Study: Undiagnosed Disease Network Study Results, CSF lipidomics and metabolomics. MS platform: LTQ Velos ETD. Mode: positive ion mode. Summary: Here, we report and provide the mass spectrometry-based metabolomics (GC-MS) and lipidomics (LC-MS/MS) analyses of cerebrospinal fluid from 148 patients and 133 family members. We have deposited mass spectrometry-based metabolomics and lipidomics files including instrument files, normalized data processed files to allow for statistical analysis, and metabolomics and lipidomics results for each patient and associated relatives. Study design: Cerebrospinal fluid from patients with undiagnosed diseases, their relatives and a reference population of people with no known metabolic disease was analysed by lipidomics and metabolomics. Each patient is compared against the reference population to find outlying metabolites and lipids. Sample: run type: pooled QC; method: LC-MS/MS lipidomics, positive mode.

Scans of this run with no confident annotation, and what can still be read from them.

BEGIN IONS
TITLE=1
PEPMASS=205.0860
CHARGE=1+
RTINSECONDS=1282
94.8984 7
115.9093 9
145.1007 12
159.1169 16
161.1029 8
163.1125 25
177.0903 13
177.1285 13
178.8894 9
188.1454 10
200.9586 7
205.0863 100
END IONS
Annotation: Ion formula probably C12H13O3+. A better scan would help confirm this.

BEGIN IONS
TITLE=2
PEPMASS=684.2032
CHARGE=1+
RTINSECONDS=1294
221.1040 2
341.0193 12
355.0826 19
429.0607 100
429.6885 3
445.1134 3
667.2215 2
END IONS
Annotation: Reads as siloxane background ion. A better scan would help confirm this. Confidence 0.93.

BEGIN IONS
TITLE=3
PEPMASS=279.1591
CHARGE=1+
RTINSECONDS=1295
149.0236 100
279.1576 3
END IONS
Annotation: Ion C16H23O4+, likely [M+H]+ of C16H22O4; structure open. Class: Benzene and substituted derivatives. Confidence 0.82.
Chance of each structure for C16H22O4 [M+H]+: Dibutyl phthalate, CCCCOC(=O)c1ccccc1C(=O)OCCCC, p=0.30; Diisobutyl phthalate, CC(C)COC(=O)c1ccccc1C(=O)OCC(C)C, p=0.06; Octyl hydrogen phthalate, CCCCCCCCOC(=O)c1ccccc1C(=O)O, p=0.06; other, p=0.58

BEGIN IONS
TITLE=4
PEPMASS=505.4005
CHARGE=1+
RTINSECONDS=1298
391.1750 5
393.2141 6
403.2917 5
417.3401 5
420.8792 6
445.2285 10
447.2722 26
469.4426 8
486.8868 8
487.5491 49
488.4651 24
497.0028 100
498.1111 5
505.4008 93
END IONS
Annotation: Ion formula probably C30H53N2O4+. A better scan would help confirm this. Much of the strong signal is not assigned to this ion.

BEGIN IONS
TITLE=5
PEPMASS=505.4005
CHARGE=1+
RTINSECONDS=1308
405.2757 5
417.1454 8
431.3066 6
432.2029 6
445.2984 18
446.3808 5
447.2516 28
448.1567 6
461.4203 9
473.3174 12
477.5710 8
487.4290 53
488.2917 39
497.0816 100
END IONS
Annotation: Ion formula probably C30H53N2O4+. A better scan would help confirm this.

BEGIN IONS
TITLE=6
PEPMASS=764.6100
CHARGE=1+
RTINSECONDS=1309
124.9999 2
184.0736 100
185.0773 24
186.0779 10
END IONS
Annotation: Tentatively the lipid PC 34:0 (C42H84NO8P, [M+H]+). The selected precursor is its M+2 isotope peak. Confidence 0.54.

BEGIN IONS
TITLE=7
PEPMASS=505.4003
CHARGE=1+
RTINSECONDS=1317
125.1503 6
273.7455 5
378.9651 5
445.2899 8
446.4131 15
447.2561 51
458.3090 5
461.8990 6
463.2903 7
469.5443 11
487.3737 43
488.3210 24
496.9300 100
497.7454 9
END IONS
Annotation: Reads as siloxane background ion. A better scan would help confirm this. Confidence 0.93.

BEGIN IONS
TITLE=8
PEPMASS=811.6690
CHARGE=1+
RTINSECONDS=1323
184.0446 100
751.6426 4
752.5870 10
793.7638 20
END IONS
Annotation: Ion C47H92N2O6P+, likely [M+H]+ of C47H91N2O6P; structure open. Class: Sphingolipids. A better scan would help confirm this. Confidence 0.78.

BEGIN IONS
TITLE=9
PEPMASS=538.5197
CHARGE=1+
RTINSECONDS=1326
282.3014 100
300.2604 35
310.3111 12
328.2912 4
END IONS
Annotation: Ion formula probably C34H68NO3+. Much of the strong signal is not assigned to this ion.

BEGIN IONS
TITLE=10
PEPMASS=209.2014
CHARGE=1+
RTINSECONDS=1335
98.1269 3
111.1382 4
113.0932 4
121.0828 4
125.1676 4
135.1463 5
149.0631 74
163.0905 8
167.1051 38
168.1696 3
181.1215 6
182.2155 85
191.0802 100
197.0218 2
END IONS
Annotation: The ion is C13H25N2+. A better scan would help confirm this. Much of the strong signal is not assigned to this ion.

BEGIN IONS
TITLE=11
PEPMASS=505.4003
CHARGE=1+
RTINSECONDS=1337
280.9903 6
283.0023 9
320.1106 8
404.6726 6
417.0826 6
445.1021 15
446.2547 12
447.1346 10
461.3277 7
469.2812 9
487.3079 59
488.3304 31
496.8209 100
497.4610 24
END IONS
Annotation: Ion formula probably C30H53N2O4+. A better scan would help confirm this. Much of the strong signal is not assigned to this ion.

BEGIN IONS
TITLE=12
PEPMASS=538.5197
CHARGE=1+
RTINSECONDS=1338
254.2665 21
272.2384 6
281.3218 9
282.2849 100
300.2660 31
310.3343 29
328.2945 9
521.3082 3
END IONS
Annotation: Ion formula probably C34H68NO3+.

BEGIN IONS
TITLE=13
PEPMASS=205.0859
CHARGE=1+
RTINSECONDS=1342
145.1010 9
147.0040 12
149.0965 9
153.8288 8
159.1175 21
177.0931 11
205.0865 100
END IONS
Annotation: Ion formula probably C12H13O3+. A better scan would help confirm this.

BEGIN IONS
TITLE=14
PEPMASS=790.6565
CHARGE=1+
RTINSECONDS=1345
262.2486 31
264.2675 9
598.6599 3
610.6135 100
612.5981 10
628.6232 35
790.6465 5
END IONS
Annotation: Fragments: 628.6232 C39H82NO4+, 610.6135 C39H80NO3+. Tentatively the lipid HexCer 42:3;O2 (C48H89NO8, [M+H-H2O]+). Confidence 0.69.

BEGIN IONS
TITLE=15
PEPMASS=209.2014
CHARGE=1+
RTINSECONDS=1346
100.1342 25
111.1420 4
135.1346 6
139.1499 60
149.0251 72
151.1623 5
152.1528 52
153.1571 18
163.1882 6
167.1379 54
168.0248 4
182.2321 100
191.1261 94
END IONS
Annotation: The ion is C13H25N2+. A better scan would help confirm this. Much of the strong signal is not assigned to this ion.

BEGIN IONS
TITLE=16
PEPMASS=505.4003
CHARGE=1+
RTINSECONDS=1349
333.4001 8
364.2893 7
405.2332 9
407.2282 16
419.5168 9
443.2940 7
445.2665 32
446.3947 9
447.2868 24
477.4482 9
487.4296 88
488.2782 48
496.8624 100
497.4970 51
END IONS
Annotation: Ion formula probably C30H53N2O4+. A better scan would help confirm this. Much of the strong signal is not assigned to this ion.

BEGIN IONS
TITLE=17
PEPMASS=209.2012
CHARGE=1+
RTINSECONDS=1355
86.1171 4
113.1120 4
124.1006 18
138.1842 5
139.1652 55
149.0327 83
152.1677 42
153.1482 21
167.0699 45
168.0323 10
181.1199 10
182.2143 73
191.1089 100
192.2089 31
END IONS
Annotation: The ion is C13H25N2+. A better scan would help confirm this. Much of the strong signal is not assigned to this ion.

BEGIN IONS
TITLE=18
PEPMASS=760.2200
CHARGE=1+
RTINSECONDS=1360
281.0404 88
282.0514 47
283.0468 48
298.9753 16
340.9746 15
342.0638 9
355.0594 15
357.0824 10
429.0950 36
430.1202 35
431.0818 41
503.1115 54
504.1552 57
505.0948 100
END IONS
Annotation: Reads as siloxane background ion. A better scan would help confirm this. Confidence 0.93.

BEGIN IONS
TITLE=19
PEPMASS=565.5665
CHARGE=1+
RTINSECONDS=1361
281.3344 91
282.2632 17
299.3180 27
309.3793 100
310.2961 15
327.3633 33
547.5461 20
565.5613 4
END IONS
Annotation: The ion is C36H73N2O2+. A better scan would help confirm this. Much of the strong signal is not assigned to this ion.

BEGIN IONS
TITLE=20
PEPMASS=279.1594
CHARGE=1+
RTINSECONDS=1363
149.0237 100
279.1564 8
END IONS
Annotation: Ion C16H23O4+, likely [M+H]+ of C16H22O4; structure open. Class: Benzene and substituted derivatives. Confidence 0.78.
Chance of each structure for C16H22O4 [M+H]+: Dibutyl phthalate, CCCCOC(=O)c1ccccc1C(=O)OCCCC, p=0.30; Diisobutyl phthalate, CC(C)COC(=O)c1ccccc1C(=O)OCC(C)C, p=0.07; Octyl hydrogen phthalate, CCCCCCCCOC(=O)c1ccccc1C(=O)O, p=0.07; other, p=0.56

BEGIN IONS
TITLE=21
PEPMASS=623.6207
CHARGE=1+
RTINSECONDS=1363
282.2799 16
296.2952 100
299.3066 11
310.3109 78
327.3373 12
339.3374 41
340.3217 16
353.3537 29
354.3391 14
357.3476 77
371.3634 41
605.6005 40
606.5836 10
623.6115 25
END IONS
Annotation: Reads as inorganic or metal-containing ion. A better scan would help confirm this. Confidence 0.78.

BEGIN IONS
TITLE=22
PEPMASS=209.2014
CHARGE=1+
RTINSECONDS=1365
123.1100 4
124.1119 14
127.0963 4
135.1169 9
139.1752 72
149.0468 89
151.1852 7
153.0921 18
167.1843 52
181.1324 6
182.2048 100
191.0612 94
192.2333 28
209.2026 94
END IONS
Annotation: The ion is C13H25N2+. A better scan would help confirm this. Much of the strong signal is not assigned to this ion.

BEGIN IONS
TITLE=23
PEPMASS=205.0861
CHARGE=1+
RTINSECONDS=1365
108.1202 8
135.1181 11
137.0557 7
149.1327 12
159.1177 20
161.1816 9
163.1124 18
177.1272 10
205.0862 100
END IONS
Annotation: The ion is C12H13O3+. A better scan would help confirm this.

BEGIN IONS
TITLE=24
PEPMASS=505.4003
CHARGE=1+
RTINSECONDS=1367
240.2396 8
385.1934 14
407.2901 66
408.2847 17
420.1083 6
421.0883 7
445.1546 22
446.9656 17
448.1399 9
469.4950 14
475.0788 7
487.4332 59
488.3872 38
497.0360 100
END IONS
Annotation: Ion formula probably C30H53N2O4+. A better scan would help confirm this.

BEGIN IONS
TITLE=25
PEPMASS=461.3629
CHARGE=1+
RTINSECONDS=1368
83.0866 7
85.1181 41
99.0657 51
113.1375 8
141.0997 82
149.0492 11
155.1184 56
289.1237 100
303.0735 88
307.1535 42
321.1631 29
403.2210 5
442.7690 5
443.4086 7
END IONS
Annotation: The ion is C29H49O4+. A better scan would help confirm this. Much of the strong signal is not assigned to this ion.

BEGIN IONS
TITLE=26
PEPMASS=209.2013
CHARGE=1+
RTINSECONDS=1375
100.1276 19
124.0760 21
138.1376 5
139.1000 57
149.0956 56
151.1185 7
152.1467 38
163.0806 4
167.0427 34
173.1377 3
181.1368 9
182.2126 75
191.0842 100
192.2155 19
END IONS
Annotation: The ion is C13H25N2+. A better scan would help confirm this. Much of the strong signal is not assigned to this ion.

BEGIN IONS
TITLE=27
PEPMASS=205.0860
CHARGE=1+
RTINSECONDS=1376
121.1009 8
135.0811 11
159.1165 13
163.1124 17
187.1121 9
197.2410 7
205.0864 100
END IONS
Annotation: Ion formula probably C12H13O3+. A better scan would help confirm this.

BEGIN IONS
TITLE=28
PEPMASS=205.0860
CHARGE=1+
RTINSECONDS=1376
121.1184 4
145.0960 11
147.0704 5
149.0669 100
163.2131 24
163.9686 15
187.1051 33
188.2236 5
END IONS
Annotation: Ion formula probably C12H13O3+. Much of the strong signal is not assigned to this ion.

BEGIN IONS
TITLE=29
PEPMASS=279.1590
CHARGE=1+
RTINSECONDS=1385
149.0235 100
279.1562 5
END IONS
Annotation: Ion C16H23O4+, likely [M+H]+ of C16H22O4; structure open. Class: Benzene and substituted derivatives. Confidence 0.80.
Chance of each structure for C16H22O4 [M+H]+: Octyl hydrogen phthalate, CCCCCCCCOC(=O)c1ccccc1C(=O)O, p=0.28; Dibutyl phthalate, CCCCOC(=O)c1ccccc1C(=O)OCCCC, p=0.06; Diisobutyl phthalate, CC(C)COC(=O)c1ccccc1C(=O)OCC(C)C, p=0.06; other, p=0.60
